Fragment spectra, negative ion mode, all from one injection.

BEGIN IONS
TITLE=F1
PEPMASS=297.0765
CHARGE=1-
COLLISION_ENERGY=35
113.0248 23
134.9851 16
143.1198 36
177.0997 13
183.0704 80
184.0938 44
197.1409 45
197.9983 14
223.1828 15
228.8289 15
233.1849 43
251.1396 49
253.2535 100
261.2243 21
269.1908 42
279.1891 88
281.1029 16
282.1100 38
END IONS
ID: Best ion formula, uncertain: C17H13O5-. Another ion of the same compound would help confirm this. Some main peaks are unassigned, so the spectrum may be mixed. RT 4429 s.

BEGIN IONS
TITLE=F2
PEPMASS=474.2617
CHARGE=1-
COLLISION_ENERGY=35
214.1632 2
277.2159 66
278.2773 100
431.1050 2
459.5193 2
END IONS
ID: Composition C23H41NO7P-; not identified further. This scan alone may not settle the call. Some main peaks are unassigned, so the spectrum may be mixed. RT 4434 s.

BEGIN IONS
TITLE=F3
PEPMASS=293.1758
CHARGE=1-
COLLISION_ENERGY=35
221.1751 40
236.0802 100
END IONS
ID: Best ion formula, uncertain: C17H25O4-. Some main peaks are unassigned, so the spectrum may be mixed. RT 4436 s.

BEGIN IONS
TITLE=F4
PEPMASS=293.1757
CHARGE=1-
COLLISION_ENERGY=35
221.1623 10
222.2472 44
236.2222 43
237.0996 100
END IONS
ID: Best ion formula, uncertain: C17H25O4-. Some main peaks are unassigned, so the spectrum may be mixed. RT 4442 s.

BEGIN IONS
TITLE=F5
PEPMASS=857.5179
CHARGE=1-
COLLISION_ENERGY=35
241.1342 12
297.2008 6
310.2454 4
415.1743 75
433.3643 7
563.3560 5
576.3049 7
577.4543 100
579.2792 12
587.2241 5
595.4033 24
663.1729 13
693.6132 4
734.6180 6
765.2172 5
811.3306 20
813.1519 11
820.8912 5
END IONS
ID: Best ion formula, uncertain: C45H78O13P-. This scan alone may not settle the call. RT 4388 s.

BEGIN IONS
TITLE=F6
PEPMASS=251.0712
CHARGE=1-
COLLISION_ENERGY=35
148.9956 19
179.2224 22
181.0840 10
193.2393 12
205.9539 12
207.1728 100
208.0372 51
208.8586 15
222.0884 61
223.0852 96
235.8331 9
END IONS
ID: Best ion formula, uncertain: C16H11O3-. This scan alone may not settle the call. RT 4428 s.

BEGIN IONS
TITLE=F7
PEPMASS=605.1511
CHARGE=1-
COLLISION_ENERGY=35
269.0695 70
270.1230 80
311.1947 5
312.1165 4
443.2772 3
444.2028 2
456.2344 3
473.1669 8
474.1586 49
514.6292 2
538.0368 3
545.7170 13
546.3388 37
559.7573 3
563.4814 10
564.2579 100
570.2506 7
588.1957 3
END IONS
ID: Composition C28H29O15-; not identified further. This scan alone may not settle the call. Some main peaks are unassigned, so the spectrum may be mixed. RT 4389 s.

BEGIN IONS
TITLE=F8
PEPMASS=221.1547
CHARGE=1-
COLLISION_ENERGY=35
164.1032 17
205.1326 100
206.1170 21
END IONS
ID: Best ion formula, uncertain: C14H21O2-. This scan alone may not settle the call. Some main peaks are unassigned, so the spectrum may be mixed. RT 4443 s.

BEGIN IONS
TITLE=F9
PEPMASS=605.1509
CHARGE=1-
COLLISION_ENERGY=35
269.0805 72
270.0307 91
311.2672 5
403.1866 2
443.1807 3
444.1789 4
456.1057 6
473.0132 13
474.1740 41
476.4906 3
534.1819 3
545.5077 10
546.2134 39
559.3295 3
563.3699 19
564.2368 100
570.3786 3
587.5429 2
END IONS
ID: Composition C28H29O15-; not identified further. This scan alone may not settle the call. Some main peaks are unassigned, so the spectrum may be mixed. RT 4385 s.

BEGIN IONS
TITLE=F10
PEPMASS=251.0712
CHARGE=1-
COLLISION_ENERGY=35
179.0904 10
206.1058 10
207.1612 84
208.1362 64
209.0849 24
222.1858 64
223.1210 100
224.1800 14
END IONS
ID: Best ion formula, uncertain: C16H11O3-. This scan alone may not settle the call. RT 4429 s.

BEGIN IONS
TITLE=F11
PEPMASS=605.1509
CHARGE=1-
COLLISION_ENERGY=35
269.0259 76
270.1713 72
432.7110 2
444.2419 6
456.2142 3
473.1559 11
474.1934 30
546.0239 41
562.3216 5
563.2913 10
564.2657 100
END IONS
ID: Composition C28H29O15-; not identified further. This scan alone may not settle the call. Some main peaks are unassigned, so the spectrum may be mixed. RT 4382 s.

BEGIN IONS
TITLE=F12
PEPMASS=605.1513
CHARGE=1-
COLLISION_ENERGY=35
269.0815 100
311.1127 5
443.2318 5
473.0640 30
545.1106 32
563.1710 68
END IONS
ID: Composition C28H29O15-; not identified further. This scan alone may not settle the call. Some main peaks are unassigned, so the spectrum may be mixed. RT 4395 s.

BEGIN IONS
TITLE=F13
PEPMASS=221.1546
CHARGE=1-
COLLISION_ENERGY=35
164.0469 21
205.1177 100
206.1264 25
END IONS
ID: C14H21O2-; most likely C14H22O2 as [M-H]-. No structure assigned. Some main peaks are unassigned, so the spectrum may be mixed. RT 4441 s.

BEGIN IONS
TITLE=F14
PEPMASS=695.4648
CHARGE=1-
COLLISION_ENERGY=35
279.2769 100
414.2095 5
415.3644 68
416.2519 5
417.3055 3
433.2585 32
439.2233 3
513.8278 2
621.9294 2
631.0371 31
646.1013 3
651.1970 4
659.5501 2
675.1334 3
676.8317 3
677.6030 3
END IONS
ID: Best ion formula, uncertain: C39H68O8P-. Some main peaks are unassigned, so the spectrum may be mixed. RT 4385 s.

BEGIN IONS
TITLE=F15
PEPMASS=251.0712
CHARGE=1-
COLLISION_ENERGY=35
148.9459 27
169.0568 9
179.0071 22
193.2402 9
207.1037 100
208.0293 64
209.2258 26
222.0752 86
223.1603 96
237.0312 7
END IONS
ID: Best ion formula, uncertain: C16H11O3-. This scan alone may not settle the call. RT 4426 s.

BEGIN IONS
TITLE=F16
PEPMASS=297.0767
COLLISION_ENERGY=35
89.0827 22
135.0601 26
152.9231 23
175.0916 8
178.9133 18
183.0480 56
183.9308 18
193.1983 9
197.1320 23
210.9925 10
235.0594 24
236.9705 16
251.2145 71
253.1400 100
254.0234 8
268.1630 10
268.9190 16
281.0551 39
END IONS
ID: Best ion formula, uncertain: C17H13O5-. Another ion of the same compound would help confirm this. Some main peaks are unassigned, so the spectrum may be mixed. RT 4425 s.

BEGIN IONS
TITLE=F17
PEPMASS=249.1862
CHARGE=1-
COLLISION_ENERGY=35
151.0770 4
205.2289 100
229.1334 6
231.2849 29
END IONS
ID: Best ion formula, uncertain: C16H25O2-. Some main peaks are unassigned, so the spectrum may be mixed. RT 4395 s.

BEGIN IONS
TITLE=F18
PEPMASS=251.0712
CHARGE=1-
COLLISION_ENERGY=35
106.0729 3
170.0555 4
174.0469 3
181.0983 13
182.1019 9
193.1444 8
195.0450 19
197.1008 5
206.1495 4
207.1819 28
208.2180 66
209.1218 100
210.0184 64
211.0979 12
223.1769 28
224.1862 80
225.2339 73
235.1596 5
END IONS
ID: Best ion formula, uncertain: C16H11O3-. This scan alone may not settle the call. Some main peaks are unassigned, so the spectrum may be mixed. RT 4421 s.

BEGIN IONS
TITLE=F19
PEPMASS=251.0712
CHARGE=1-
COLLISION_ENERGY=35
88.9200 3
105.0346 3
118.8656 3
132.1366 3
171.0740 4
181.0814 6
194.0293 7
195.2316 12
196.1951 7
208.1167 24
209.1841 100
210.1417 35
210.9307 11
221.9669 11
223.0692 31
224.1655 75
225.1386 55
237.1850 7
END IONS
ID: Best ion formula, uncertain: C16H11O3-. This scan alone may not settle the call. Some main peaks are unassigned, so the spectrum may be mixed. RT 4420 s.

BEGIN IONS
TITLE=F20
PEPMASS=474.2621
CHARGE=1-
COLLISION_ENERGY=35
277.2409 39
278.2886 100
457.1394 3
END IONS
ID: Composition C23H41NO7P-; not identified further. This scan alone may not settle the call. Some main peaks are unassigned, so the spectrum may be mixed. RT 4436 s.

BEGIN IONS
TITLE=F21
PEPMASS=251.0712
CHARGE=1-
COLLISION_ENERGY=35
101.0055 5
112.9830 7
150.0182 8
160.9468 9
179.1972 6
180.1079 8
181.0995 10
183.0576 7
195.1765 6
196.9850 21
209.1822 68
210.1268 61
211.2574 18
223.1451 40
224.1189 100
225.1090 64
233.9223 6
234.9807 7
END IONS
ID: Best ion formula, uncertain: C16H11O3-. This scan alone may not settle the call. Some main peaks are unassigned, so the spectrum may be mixed. RT 4418 s.

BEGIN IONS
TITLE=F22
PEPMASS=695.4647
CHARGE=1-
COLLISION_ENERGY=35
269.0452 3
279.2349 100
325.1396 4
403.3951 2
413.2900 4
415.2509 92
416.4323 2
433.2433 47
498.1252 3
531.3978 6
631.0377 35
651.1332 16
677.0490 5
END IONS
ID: Best ion formula, uncertain: C39H68O8P-. RT 4381 s.

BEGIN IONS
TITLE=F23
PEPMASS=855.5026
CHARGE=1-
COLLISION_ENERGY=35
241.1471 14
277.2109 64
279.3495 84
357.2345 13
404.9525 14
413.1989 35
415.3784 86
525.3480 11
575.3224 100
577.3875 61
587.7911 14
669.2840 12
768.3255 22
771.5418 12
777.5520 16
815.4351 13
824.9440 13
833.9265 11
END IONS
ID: Likely the lipid PI 36:5 (C45H77O13P, [M-H]-). RT 4388 s.

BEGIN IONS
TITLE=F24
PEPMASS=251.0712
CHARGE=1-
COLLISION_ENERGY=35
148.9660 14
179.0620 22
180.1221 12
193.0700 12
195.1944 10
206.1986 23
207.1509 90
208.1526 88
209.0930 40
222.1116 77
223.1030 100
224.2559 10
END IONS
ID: Best ion formula, uncertain: C16H11O3-. This scan alone may not settle the call. RT 4424 s.

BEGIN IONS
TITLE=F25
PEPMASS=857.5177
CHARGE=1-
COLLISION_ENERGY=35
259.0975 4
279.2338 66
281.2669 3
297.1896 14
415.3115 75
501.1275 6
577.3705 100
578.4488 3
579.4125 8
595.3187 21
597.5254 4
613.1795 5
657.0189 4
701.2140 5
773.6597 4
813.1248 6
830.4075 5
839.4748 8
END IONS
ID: Best ion formula, uncertain: C45H78O13P-. RT 4384 s.
Peaks:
- 259.0975 = C15H15O4-
- 279.2338 = C18H31O2-
- 577.3705 = C26H58O11P-
- 579.4125 = C30H59O10-
- 597.5254 = C40H69O3-

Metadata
Listed for the study as a whole: Petroselinum crispum, blank sample
Mass spectrometer: LTQ-FT (Thermo Fisher Scientific)
This injection: tissue: shoot; cultivar: Paramount; treatment: greenhouse grown, 34S labeled; organism: Petroselinum crispum
Dataset: LC-MS analysis of parsley
